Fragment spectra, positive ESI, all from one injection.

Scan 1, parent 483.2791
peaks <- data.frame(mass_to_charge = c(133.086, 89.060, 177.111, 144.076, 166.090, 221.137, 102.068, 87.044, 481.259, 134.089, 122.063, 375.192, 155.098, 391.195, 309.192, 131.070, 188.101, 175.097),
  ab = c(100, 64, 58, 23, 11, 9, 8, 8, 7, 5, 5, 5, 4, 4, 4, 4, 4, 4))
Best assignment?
Small ions: 144.076 C5H10N3O2+, 133.086 C6H13O3+, 89.060 C4H9O2+, 87.044 C4H7O2+. Often a marker: 133.086 (polyethylene glycol unit), 89.060 (polyethylene glycol unit); isomers are possible. It comes off at 4.0 min.

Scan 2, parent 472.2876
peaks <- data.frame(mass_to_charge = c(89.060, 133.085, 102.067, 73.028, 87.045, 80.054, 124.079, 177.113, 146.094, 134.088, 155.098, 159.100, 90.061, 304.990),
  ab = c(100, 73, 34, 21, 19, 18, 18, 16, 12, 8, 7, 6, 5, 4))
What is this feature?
Small ions: 133.085 C6H13O3+, 89.060 C4H9O2+, 73.028 C3H5O2+. Often a marker: 133.085 (polyethylene glycol unit), 89.060 (polyethylene glycol unit); isomers are possible. It comes off at 4.0 min.

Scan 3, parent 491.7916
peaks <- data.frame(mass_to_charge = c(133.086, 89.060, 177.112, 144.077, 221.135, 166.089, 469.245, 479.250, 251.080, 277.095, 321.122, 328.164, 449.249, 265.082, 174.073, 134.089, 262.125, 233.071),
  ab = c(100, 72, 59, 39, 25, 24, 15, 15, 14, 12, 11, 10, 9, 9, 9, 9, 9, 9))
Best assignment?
Small ions: 144.077 C5H10N3O2+, 133.086 C6H13O3+, 89.060 C4H9O2+. Often a marker: 133.086 (polyethylene glycol unit), 89.060 (polyethylene glycol unit); isomers are possible. It comes off at 4.0 min.

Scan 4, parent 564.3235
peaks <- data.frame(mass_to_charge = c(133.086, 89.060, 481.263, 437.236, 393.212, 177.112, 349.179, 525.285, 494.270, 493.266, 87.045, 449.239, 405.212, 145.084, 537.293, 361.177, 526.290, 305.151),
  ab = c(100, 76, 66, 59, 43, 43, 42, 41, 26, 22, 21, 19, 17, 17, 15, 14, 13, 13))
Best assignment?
Small ions: 133.086 C6H13O3+, 89.060 C4H9O2+. Often a marker: 133.086 (polyethylene glycol unit), 89.060 (polyethylene glycol unit); isomers are possible. It comes off at 4.0 min.

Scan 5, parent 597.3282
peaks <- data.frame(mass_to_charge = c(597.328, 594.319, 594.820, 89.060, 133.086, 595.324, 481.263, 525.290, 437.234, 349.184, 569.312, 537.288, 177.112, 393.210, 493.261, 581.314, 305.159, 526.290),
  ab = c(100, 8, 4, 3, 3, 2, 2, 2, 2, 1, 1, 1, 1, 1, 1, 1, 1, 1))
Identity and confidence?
Small ions: 133.086 C6H13O3+, 89.060 C4H9O2+. Often a marker: 133.086 (polyethylene glycol unit), 89.060 (polyethylene glycol unit); isomers are possible. It comes off at 4.1 min.

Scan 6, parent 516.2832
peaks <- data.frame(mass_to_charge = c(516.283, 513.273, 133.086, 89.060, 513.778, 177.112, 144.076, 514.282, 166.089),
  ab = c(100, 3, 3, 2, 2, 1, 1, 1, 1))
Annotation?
Best ion formula, uncertain: C22H46NO10S+. A better scan would help confirm this. (p = 0.79). It comes off at 4.1 min.
Peak assignments: 89.060: C4H9O2+; 133.086: C6H13O3+; 166.089: C6H16NO2S+; 177.112: C8H17O4+; 516.283: C22H46NO10S+ (precursor)

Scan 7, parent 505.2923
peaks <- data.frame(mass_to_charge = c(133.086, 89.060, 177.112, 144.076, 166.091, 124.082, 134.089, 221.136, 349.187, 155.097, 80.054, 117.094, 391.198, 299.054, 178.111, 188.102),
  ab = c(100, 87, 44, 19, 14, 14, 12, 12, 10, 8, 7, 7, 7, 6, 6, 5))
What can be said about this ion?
Small ions: 144.076 C5H10N3O2+, 133.086 C6H13O3+. Often a marker: 133.086 (polyethylene glycol unit); isomers are possible. It comes off at 4.1 min.

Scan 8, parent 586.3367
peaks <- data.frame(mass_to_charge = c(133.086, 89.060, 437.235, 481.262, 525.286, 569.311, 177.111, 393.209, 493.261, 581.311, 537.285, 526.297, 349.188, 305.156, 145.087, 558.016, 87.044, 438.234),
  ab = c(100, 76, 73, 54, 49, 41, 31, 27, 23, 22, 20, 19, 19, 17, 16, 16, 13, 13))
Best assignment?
Precursor loses NH3 to 569.311. Small ions: 133.086 C6H13O3+, 89.060 C4H9O2+, 87.044 C4H7O2+. Often a marker: 133.086 (polyethylene glycol unit), 89.060 (polyethylene glycol unit); isomers are possible. It comes off at 4.1 min.

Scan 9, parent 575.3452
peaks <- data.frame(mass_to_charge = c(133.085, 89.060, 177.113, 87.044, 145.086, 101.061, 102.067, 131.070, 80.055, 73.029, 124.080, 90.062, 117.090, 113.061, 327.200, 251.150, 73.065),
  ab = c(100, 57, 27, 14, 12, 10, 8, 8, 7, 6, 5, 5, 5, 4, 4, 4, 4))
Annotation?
Small ions: 145.086 C7H13O3+, 133.085 C6H13O3+, 131.070 C6H11O3+, 89.060 C4H9O2+, 87.044 C4H7O2+. Often a marker: 133.085 (polyethylene glycol unit), 89.060 (polyethylene glycol unit); isomers are possible. It comes off at 4.1 min.

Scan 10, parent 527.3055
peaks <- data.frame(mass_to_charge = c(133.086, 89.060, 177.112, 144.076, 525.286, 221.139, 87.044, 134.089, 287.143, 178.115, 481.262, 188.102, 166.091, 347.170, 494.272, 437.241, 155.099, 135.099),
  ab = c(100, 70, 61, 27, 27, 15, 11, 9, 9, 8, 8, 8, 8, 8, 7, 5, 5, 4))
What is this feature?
Small ions: 144.076 C5H10N3O2+, 133.086 C6H13O3+, 89.060 C4H9O2+, 87.044 C4H7O2+. Often a marker: 133.086 (polyethylene glycol unit), 89.060 (polyethylene glycol unit); isomers are possible. It comes off at 4.1 min.

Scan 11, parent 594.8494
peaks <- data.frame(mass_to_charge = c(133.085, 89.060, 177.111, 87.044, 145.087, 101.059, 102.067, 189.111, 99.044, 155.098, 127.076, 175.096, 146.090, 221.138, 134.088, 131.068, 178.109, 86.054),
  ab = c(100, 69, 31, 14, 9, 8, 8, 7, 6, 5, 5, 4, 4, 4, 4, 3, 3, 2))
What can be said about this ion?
Small ions: 133.085 C6H13O3+, 101.059 C5H9O2+, 99.044 C5H7O2+, 89.060 C4H9O2+, 87.044 C4H7O2+. Often a marker: 133.085 (polyethylene glycol unit), 89.060 (polyethylene glycol unit); isomers are possible. It comes off at 4.1 min.

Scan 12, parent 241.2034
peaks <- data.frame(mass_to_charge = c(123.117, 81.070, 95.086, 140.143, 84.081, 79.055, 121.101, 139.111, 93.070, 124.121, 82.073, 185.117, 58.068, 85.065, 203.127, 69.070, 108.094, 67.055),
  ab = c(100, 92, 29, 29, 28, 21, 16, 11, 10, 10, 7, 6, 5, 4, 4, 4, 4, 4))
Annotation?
Small ions: 140.143 C9H18N+, 84.081 C5H10N+. Often a marker: 84.081 (lysine or pipecolate immonium); isomers are possible. It comes off at 4.1 min.

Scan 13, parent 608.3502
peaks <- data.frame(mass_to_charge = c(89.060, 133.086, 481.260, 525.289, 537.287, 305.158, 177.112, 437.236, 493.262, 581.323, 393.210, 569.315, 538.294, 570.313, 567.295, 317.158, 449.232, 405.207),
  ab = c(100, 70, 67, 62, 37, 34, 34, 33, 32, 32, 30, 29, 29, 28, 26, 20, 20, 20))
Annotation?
Best ion formula, uncertain: C25H54NO15+. This spectrum alone may not be enough to confirm it. It comes off at 4.1 min.

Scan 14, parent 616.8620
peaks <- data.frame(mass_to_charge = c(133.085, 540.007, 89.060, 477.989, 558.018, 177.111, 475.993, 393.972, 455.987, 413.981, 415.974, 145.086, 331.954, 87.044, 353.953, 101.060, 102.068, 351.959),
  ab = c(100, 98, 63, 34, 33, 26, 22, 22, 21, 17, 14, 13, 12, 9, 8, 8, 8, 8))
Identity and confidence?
Small ions: 145.086 C7H13O3+, 89.060 C4H9O2+, 87.044 C4H7O2+. Often a marker: 89.060 (polyethylene glycol unit); isomers are possible. It comes off at 4.1 min.

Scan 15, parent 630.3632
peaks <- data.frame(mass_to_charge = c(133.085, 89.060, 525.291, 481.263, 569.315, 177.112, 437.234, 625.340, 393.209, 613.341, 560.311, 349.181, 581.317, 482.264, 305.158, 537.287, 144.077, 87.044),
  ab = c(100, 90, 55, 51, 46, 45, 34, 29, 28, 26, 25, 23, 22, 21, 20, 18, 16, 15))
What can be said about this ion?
Small ions: 144.077 C5H10N3O2+, 89.060 C4H9O2+, 87.044 C4H7O2+. Often a marker: 89.060 (polyethylene glycol unit); isomers are possible. It comes off at 4.2 min.

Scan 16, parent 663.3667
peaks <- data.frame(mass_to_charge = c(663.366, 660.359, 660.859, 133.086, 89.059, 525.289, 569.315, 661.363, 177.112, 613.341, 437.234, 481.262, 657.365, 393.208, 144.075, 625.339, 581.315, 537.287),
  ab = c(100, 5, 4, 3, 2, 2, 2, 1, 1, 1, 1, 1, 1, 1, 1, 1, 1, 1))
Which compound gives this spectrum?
Small ions: 133.086 C6H13O3+, 89.059 C4H9O2+. Often a marker: 133.086 (polyethylene glycol unit), 89.059 (polyethylene glycol unit); isomers are possible. It comes off at 4.2 min.

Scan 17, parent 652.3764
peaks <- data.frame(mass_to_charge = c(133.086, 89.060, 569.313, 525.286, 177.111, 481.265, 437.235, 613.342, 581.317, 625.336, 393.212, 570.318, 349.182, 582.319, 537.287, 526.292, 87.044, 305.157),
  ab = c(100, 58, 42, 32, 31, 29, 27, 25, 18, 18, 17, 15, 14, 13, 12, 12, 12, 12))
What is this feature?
Small ions: 133.086 C6H13O3+, 89.060 C4H9O2+, 87.044 C4H7O2+. Often a marker: 133.086 (polyethylene glycol unit), 89.060 (polyethylene glycol unit); isomers are possible. It comes off at 4.2 min.

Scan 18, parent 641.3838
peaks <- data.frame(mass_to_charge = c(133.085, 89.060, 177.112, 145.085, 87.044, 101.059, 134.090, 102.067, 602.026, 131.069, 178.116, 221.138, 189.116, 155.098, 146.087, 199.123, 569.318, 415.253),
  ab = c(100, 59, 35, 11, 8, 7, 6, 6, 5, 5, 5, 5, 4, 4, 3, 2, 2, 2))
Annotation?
Small ions: 133.085 C6H13O3+, 89.060 C4H9O2+, 87.044 C4H7O2+. Often a marker: 133.085 (polyethylene glycol unit), 89.060 (polyethylene glycol unit); isomers are possible. It comes off at 4.2 min.

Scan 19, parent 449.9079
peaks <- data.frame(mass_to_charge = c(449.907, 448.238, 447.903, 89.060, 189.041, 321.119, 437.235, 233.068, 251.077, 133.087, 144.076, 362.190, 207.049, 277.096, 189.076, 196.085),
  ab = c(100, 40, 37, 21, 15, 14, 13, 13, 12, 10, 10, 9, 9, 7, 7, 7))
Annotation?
Small ions: 144.076 C5H10N3O2+, 89.060 C4H9O2+. Often a marker: 89.060 (polyethylene glycol unit); isomers are possible. It comes off at 4.2 min.

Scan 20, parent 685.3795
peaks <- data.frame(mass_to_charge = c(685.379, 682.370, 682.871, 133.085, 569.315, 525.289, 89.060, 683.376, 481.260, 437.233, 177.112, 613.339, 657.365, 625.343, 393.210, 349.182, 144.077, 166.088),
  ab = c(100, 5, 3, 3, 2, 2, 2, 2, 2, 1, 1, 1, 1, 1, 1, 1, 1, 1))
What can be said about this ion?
Small ions: 144.077 C5H10N3O2+, 89.060 C4H9O2+. Often a marker: 89.060 (polyethylene glycol unit); isomers are possible. It comes off at 4.2 min.

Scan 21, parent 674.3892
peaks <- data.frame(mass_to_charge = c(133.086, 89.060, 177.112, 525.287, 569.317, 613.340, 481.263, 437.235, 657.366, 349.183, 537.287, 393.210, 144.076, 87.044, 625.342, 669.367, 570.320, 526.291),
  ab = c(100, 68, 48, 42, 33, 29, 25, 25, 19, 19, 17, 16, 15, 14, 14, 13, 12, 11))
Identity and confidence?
Small ions: 144.076 C5H10N3O2+, 133.086 C6H13O3+, 89.060 C4H9O2+, 87.044 C4H7O2+. Often a marker: 133.086 (polyethylene glycol unit), 89.060 (polyethylene glycol unit); isomers are possible. It comes off at 4.2 min.

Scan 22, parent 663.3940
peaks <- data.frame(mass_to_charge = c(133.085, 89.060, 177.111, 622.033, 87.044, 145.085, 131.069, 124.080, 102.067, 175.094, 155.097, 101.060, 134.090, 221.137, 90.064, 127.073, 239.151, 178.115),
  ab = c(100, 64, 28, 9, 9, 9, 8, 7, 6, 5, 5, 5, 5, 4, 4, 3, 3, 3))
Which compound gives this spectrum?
Small ions: 89.060 C4H9O2+, 87.044 C4H7O2+. Often a marker: 89.060 (polyethylene glycol unit); isomers are possible. It comes off at 4.2 min.

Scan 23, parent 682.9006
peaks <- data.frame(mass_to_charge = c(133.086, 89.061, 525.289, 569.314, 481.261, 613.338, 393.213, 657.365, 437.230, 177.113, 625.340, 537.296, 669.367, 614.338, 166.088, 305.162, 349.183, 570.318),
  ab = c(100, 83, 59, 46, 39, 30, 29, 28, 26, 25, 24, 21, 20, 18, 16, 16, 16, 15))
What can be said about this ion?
Small ions: 133.086 C6H13O3+. Often a marker: 133.086 (polyethylene glycol unit); isomers are possible. It comes off at 4.2 min.

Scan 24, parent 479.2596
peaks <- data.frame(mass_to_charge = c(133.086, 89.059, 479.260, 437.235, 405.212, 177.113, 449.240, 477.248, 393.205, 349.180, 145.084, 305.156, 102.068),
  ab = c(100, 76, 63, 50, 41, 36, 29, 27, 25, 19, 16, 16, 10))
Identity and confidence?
Small ions: 133.086 C6H13O3+, 89.059 C4H9O2+. Often a marker: 133.086 (polyethylene glycol unit), 89.059 (polyethylene glycol unit); isomers are possible. It comes off at 4.3 min.

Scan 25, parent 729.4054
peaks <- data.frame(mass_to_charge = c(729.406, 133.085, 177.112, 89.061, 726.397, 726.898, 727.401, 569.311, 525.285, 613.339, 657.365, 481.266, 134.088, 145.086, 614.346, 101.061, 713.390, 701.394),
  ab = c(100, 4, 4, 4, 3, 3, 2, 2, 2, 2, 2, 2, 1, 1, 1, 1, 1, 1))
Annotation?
Small ions: 145.086 C7H13O3+, 133.085 C6H13O3+. Often a marker: 133.085 (polyethylene glycol unit); isomers are possible. It comes off at 4.3 min.

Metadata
Source given for the study: Marine Sediment
Mass spectrometer: impact
Extract: 50% methanol
Material: marine reef sediment
Method: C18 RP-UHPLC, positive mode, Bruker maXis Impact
Dataset: SEED Sediment Samples Dec 2018
Keywords: Marine Sediment, Reef, Soil
Repository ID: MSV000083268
